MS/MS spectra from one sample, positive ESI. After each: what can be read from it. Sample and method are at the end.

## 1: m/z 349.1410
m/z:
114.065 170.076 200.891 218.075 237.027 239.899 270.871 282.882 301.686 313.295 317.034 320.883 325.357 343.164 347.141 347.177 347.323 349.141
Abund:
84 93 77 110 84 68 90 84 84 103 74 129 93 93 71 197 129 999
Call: Best ion formula, uncertain: C20H22NaO4+. This ion alone may not settle the call. Elutes at 427 s.

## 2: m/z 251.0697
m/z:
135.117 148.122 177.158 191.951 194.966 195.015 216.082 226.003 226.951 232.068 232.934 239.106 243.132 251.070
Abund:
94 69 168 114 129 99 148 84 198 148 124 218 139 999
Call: The ion is C14H12NaO3+. This ion alone may not settle the call. Some main peaks are unassigned, so the spectrum may be mixed. Elutes at 178 s.

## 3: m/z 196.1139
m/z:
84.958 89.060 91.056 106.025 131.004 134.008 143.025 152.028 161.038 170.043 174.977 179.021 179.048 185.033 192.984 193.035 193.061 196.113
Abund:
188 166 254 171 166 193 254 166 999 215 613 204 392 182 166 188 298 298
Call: Small ions: 89.060 C4H9O2+. Elutes at 495 s.

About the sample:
Organism or sample type: Citrus sinensis
Acquired on: maXis 4G
Preparation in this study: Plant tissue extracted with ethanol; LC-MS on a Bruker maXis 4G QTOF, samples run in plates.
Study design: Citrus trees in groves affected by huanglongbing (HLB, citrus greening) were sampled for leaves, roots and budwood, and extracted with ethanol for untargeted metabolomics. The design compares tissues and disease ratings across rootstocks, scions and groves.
Sample: material: Budwood; strain: Hamlin; genotype: rootstock: Swingle; hlb disease rating: 1
Data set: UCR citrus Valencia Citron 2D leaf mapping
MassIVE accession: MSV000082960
